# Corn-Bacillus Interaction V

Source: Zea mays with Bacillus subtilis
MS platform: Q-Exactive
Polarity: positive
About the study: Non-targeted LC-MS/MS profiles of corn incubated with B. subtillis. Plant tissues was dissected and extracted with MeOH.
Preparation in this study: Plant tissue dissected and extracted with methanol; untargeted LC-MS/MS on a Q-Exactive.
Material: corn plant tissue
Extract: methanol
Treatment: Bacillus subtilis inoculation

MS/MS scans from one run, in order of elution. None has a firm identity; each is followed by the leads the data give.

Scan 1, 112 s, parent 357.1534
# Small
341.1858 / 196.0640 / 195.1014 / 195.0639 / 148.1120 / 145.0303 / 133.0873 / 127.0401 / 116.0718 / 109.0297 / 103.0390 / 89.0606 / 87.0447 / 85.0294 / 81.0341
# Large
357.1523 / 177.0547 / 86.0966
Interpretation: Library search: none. Formula: undetermined. By mass alone: 148.1120 C10H14N+, 103.0390 C4H7O3+, 89.0606 C4H9O2+, 86.0966 C5H12N+, 85.0294 C4H5O2+, 81.0341 C5H5O+. Possible markers: 86.0966 (leucine or isoleucine immonium).

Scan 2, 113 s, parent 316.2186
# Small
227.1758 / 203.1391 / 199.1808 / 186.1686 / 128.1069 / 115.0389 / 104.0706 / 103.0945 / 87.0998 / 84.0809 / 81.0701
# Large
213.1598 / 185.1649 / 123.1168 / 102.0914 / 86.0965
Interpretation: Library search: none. Formula: undetermined. By mass alone: 86.0965 C5H12N+, 81.0701 C6H9+. Possible markers: 86.0965 (leucine or isoleucine immonium).

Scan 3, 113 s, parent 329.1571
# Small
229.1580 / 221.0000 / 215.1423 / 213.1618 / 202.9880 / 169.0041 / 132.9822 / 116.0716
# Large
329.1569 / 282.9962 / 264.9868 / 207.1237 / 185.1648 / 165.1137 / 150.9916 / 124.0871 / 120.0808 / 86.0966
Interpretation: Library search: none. Formula: undetermined. By mass alone: 120.0808 C8H10N+, 86.0966 C5H12N+. Possible markers: 120.0808 (phenylalanine immonium), 86.0966 (leucine or isoleucine immonium).

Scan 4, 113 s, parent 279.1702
# Small
221.0810 / 178.0580
# Large
279.1699 [C15H23N2O3+ (precursor)] / 177.0547 [C10H9O3+] / 145.0284 [C9H5O2+]
Interpretation: [M+H]+ of C15H22N2O3; best candidate, uncertain: Feruloylcadaverine, COc1cc(C=CC(=O)NCCCCCN)ccc1O. Class: Cinnamic acids and derivatives. Estimated probability 0.68.
Candidates for C15H22N2O3 [M+H]+, with the chance of each: Feruloylcadaverine, COc1cc(C=CC(=O)NCCCCCN)ccc1O (68%); something else (32%)

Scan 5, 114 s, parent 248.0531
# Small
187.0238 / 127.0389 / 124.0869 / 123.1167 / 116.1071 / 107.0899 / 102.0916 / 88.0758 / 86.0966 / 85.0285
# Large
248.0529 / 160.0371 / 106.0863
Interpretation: Composition C10H11NNaO5+; not identified further. This ion alone may not settle the call. Some main peaks are unassigned, so the spectrum may be mixed.

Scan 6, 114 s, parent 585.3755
# Small
402.2119 [C19H32NO8+] / 385.2698 [C20H37N2O5+] / 302.1953 / 285.1885 / 203.1110 / 184.1697 / 166.1590 / 145.0497 [C6H9O4+] / 128.1070 [C7H14NO+] / 103.0947 / 81.0700 [C6H9+]
# Large
585.3746 [C30H53N2O9+ (precursor)] / 284.1851 [C15H26NO4+] / 202.1074 [C9H16NO4+] / 123.1168 [C9H15+] / 102.0914 [C5H12NO+] / 84.0809 [C5H10N+]
Interpretation: Ion formula probably C30H53N2O9+. Estimated probability 0.69.
Candidates for C30H52N2O9 [M+H]+, with the chance of each: CC1(C)CC(OC(=O)CCC(=O)OC2CC(C)(C)N(CCOC(=O)CCC(=O)O)C(C)(C)C2)CC(C)(C)N1CCO (in silico) (10%); something else (90%)

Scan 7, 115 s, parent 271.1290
# Small
258.1693 / 226.0717 [C10H12NO5+] / 194.0449 [C9H8NO4+] / 167.0556 / 124.1217 / 115.0401 / 102.0915 [C5H12NO+] / 86.0966 [C5H12N+] / 85.0285 [C4H5O2+]
# Large
202.1074 [C9H16NO4+] / 171.1255 / 166.0500 [C8H8NO3+] / 145.0500 [C6H9O4+] / 140.1434 [C9H18N+] / 138.0550 [C7H8NO2+] / 123.1169 [C9H15+] / 84.0810 [C5H10N+] / 81.0701 [C6H9+]
Interpretation: Ion formula probably C12H19N2O5+. A better scan would help confirm this. Estimated probability 0.72.

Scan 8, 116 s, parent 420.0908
# Small
178.0886
# Large
420.0897 [C17H19NNaO10+ (precursor)] / 380.0956 / 376.0998 [C16H19NNaO8+] / 334.0949 / 259.1517 / 245.0668 [C10H13O7+] / 243.0698 [C7H15O9+] / 233.1643 / 224.0559 [C10H10NO5+] / 161.1285 / 144.1020 [C7H14NO2+] / 140.0688 [C5H11NNaO2+] / 129.1038 / 120.0810 [C8H10N+] / 105.0699 [C8H9+] / 86.0965 [C5H12N+] / 84.0811 [C5H10N+]
Interpretation: Ion C17H19NNaO10+, likely [M+Na]+ of C17H19NO10; structure open. A better scan would help confirm this. Estimated probability 0.86.
Candidates for C17H19NO10 [M+Na]+, with the chance of each: O=C(O)CC(=O)OCC1OC(OC2C(O)=Nc3ccccc32)C(O)C(O)C1O (in silico) (11%); O=C(O)CC(=O)OCC1OC(Oc2cc3cc[nH]c3cc2O)C(O)C(O)C1O (3%); something else (86%)

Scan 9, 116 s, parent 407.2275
# Small
371.2248 / 353.2139 / 247.0577 [C11H12NaO5+] / 230.1423 / 210.0657 [C12H8N3O+] / 199.0371 / 193.1227 [C12H17O2+] / 164.1095 / 161.0919 [C6H13N2O3+] / 144.0674 [C9H8N2+•] / 133.1011 [C10H13+] / 86.0964 [C5H12N+]
# Large
407.2275 [C18H32N4NaO5+ (precursor)] / 323.1965 [C17H27N2O4+] / 209.0639 [C6H10N4NaO3+] / 208.0604 [C10H10NO4+] / 185.0420 [C6H10NaO5+] / 120.0808 [C8H10N+]
Interpretation: Ion C18H32N4NaO5+, likely [M+Na]+ of C18H32N4O5; structure open. A better scan would help confirm this. Estimated probability 0.77.
Candidates for C18H32N4O5 [M+Na]+, with the chance of each: CCC(C)C(N)C(=O)NCC(=O)N1CCCC1C(=O)NC(C(=O)O)C(C)C (in silico) (6%); CC(C)CC(N)C(=O)NCC(=O)N1CCCC1C(=O)NC(C(=O)O)C(C)C (in silico) (5%); something else (89%)

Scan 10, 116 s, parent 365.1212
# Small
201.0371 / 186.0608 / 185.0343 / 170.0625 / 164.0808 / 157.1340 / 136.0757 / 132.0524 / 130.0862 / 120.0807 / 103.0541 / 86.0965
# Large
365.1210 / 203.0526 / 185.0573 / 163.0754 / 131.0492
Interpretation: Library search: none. Formula: undetermined. Mass differences fit C6H12O6 to 185.0573. By mass alone: 157.1340 C8H17N2O+, 120.0807 C8H10N+, 103.0541 C8H7+, 86.0965 C5H12N+.

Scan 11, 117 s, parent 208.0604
# Small
181.0692 / 179.0535 / 175.0392 / 168.0292 [C7H6NO4+] / 150.0548 [C8H8NO2+] / 119.0492 [C8H7O+] / 98.9753
# Large
208.0603 [C10H10NO4+ (precursor)] / 193.0368 [C9H7NO4+•] / 183.0527 [C8H9NO4+•] / 180.0656 [C9H10NO3+] / 178.0499 [C9H8NO3+] / 166.0499 [C8H8NO3+] / 165.0421 [C8H7NO3+•] / 163.0264 [C8H5NO3+•] / 143.9968 / 137.0472 [C7H7NO2+•] / 84.9598
Interpretation: Ion C10H10NO4+, likely [M+H]+ of C10H9NO4; structure open. Estimated probability 0.87.
Candidates for C10H9NO4 [M+H]+, with the chance of each: 4,5-dimethoxy-1H-indole-2,3-dione, COc1ccc2c(c1OC)C(=O)C(=O)N2 (11%); 4,7-dimethoxy-1H-indole-2,3-dione, COc1ccc(OC)c2c1NC(=O)C2=O (9%); 4,6-dimethoxy-1H-indole-2,3-dione, COc1cc2c(c(OC)c1)C(=O)C(=O)N2 (5%); something else (75%)

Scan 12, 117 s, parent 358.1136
# Small
196.0604 [C9H10NO4+] / 179.0534 / 131.0492 [C9H7O+] / 127.0390 [C6H7O3+]
# Large
178.0499 [C9H8NO3+] / 150.0551 [C8H8NO2+]
Interpretation: Likely HMBOA + O-Hex, COc1ccc2c(c1)OC(OC1OC(CO)C(O)C(O)C1O)C(=O)N2 or a close isomer (C15H19NO9, [M+H]+). Estimated probability 0.74.
Candidates for C15H19NO9 [M+H]+, with the chance of each: HMBOA + O-Hex, COc1ccc2c(c1)OC(OC1OC(CO)C(O)C(O)C1O)C(=O)N2 (74%); COc1ccc2c(c1)OC(C1OC(CO)C(O)C(O)C1O)C(=O)N2O (3%); something else (23%)

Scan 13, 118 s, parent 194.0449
# Small
167.0534 / 162.0631 / 161.0597 / 151.0264 [C7H5NO3+•] / 138.0549 [C7H8NO2+] / 133.0647 / 123.0440 [C7H7O2+] / 122.0600 [C7H8NO+] / 111.0633 / 105.0699 / 95.0366
# Large
194.0447 [C9H8NO4+ (precursor)] / 178.0498 / 166.0498 [C8H8NO3+] / 150.0551 [C8H8NO2+] / 149.0472 [C8H7NO2+•] / 110.0600 [C6H8NO+] / 95.0491 [C6H7O+]
Interpretation: Composition C9H8NO4+; not identified further. Estimated probability 1.00.
Candidates, with the chance of each: DIMBOA, COc1ccc2c(c1)OC(O)C(=O)N2O as [M+H-H2O]+ (30%); COc1ccc2c(c1)N(O)C(=O)C2=O as [M+H]+ (5%); something else (65%)

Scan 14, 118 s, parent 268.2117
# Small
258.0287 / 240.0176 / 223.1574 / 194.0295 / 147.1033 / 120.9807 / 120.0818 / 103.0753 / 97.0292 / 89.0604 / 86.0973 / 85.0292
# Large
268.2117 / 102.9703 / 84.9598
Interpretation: Ion formula probably C12H30NO5+. A better scan would help confirm this. Some main peaks are unassigned, so the spectrum may be mixed.

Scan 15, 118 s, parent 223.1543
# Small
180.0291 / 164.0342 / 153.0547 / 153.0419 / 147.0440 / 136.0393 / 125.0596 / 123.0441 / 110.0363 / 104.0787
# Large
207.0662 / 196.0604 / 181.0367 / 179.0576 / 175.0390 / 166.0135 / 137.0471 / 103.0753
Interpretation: Likely Tetraglyme, COCCOCCOCCOCCOC or a close isomer (C10H22O5, [M+H]+). Some main peaks are unassigned, so the spectrum may be mixed.

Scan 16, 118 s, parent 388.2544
# Small
371.2278 [C16H35O9+] / 209.0269 / 208.0602 / 207.0112 / 177.1123 [C8H17O4+] / 154.0499 [C7H8NO3+] / 105.0699 [C8H9+]
# Large
193.0860 [C11H13O3+] / 161.0598 [C10H9O2+] / 133.0859 [C6H13O3+] / 133.0648 [C9H9O+] / 89.0598 [C4H9O2+]
Interpretation: [M+NH4]+ of C16H34O9; best candidate, uncertain: Octaethylene glycol, OCCOCCOCCOCCOCCOCCOCCOCCO. A better scan would help confirm this. Estimated probability 0.56.
Candidates for C16H34O9 [M+NH4]+, with the chance of each: Octaethylene glycol, OCCOCCOCCOCCOCCOCCOCCOCCO (56%); something else (44%)

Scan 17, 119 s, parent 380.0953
# Small
237.1370 / 219.0483 / 218.1421 / 200.0344 [C11H6NO3+] / 185.0419 [C6H10NaO5+] / 172.1330 / 172.0781 / 162.0764 [C6H12NO4+] / 144.0811 [C10H10N+] / 144.0655 [C6H10NO3+] / 139.1120 [C9H15O+] / 132.1034 / 121.1025 / 120.0822 / 110.0725 / 86.0965 [C5H12N+]
# Large
380.0954 [C15H19NNaO9+ (precursor)] / 218.0426 [C9H9NNaO4+]
Interpretation: Ion formula probably C15H19NNaO9+. Estimated probability 0.73.

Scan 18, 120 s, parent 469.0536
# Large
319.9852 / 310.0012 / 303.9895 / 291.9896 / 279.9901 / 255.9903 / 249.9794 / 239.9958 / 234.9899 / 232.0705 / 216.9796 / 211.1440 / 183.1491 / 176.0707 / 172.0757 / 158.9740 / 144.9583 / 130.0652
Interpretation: Reads as metal adduct ion. Estimated probability 0.52.

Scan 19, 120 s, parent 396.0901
# Small
396.0904 [C15H19NNaO10+ (precursor)] / 379.0879 / 232.0508 / 216.0271 / 186.0456 / 169.0474 / 161.0466
# Large
231.0476 [C7H12NaO7+] / 203.0526 [C6H12NaO6+] / 185.0421 [C6H10NaO5+]
Interpretation: Likely DIMBOA + O-Hex, COc1ccc2c(c1)OC(OC1OC(CO)C(O)C(O)C1O)C(=O)N2O or a close isomer (C15H19NO10, [M+Na]+). Estimated probability 0.85.
Candidates for C15H19NO10 [M+Na]+, with the chance of each: DIMBOA + O-Hex, COc1ccc2c(c1)OC(OC1OC(CO)C(O)C(O)C1O)C(=O)N2O (85%); something else (15%)

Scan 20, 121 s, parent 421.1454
# Small
225.0592 / 197.0638 / 181.0369 [C8H7NO4+•] / 153.0544 [C8H9O3+] / 137.0472
# Large
242.0658 [C10H12NO6+] / 224.0554 [C10H10NO5+] / 196.0604 [C9H10NO4+]
Interpretation: Likely COc1ccc2c(c1OC)OC(OC1OC(CO)C(O)C(O)C1O)C(=O)N2O or a close isomer (C16H21NO11, [M+NH4]+). Class: Organooxygen compounds. Estimated probability 0.72.
Candidates for C16H21NO11 [M+NH4]+, with the chance of each: COc1ccc2c(c1OC)OC(OC1OC(CO)C(O)C(O)C1O)C(=O)N2O (72%); something else (28%)

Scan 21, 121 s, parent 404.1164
# Small
242.0654 [C10H12NO6+] / 225.0589 / 207.0658 [C11H11O4+] / 197.0639 / 193.0859 [C11H13O3+] / 180.0293 / 179.0577 / 177.0546 / 168.0656 [C8H10NO3+] / 164.0341 / 153.0547 [C8H9O3+] / 137.0472 [C7H7NO2+•] / 125.0597 / 123.0441 / 91.0542 [C7H7+]
# Large
224.0555 [C10H10NO5+] / 196.0604 [C9H10NO4+] / 181.0369 [C8H7NO4+•]
Interpretation: Tentatively COc1ccc2c(c1OC)OC(OC1OC(CO)C(O)C(O)C1O)C(=O)N2O or a related isomer (C16H21NO11, [M+H]+). Class: Organooxygen compounds. Estimated probability 0.58.
Candidates for C16H21NO11 [M+H]+, with the chance of each: COc1ccc2c(c1OC)OC(OC1OC(CO)C(O)C(O)C1O)C(=O)N2O (58%); COc1cc2c(cc1OC)N(O)C(=O)C(OC1OC(CO)C(O)C(O)C1O)O2 (in silico) (3%); something else (39%)

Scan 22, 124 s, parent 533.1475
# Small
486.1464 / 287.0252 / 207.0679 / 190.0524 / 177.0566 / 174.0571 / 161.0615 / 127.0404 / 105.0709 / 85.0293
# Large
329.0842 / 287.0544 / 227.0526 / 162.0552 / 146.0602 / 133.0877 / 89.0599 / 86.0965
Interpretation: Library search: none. Formula: undetermined. By mass alone: 105.0709 C8H9+, 89.0599 C4H9O2+, 86.0965 C5H12N+, 85.0293 C4H5O2+. Possible markers: 89.0599 (polyethylene glycol unit), 86.0965 (leucine or isoleucine immonium).

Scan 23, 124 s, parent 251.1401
# Small
194.0450 / 191.1185 [C11H15N2O+] / 181.1056 / 163.0779 / 132.1033 / 121.0842 / 121.0660 / 105.0699 [C8H9+] / 104.1071 [C5H14NO+] / 86.0965 [C5H12N+] / 84.0815
# Large
180.1020 [C10H14NO2+] / 166.0499 [C8H8NO3+] / 120.0808 [C8H10N+]
Interpretation: Tentatively COC(=O)C(Cc1ccccc1)NC(=O)C(C)N or a related isomer (C13H18N2O3, [M+H]+). Class: Carboxylic acids and derivatives. Estimated probability 0.59.
Candidates for C13H18N2O3 [M+H]+, with the chance of each: COC(=O)C(Cc1ccccc1)NC(=O)C(C)N (59%); something else (41%)

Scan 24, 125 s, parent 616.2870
# Small
471.2512 / 470.2484 [C22H36N3O8+] / 454.2327 [C25H32N3O5+] / 308.1958 [C16H26N3O3+] / 292.2012 [C16H26N3O2+] / 291.1697 [C16H23N2O3+] / 275.1710 / 274.1911 [C16H24N3O+] / 234.1123 [C13H16NO3+] / 220.0971 [C12H14NO3+] / 205.1050 / 203.1178 [C12H15N2O+] / 164.0424 / 145.0286 [C9H5O2+]
# Large
616.2866 [C31H42N3O10+ (precursor)] / 204.1020 [C12H14NO2+] / 163.0390 [C9H7O3+] / 147.0441 [C9H7O2+]
Interpretation: Ion C31H42N3O10+, likely [M+H]+ of C31H41N3O10; structure open. Estimated probability 0.78.

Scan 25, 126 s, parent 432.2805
# Small
416.2587 / 271.1513 / 221.1388 / 134.0894 / 90.0631 / 87.0442 [C4H7O2+]
# Large
415.2539 [C18H39O10+] / 177.1122 [C8H17O4+] / 133.0860 [C6H13O3+] / 89.0598 [C4H9O2+]
Interpretation: [M+NH4]+ of C18H38O10, probably Nonaethylene glycol, OCCOCCOCCOCCOCCOCCOCCOCCOCCO. Class: Organooxygen compounds. Estimated probability 0.88.
Candidates for C18H38O10 [M+NH4]+, with the chance of each: Nonaethylene glycol, OCCOCCOCCOCCOCCOCCOCCOCCOCCO (88%); something else (12%)
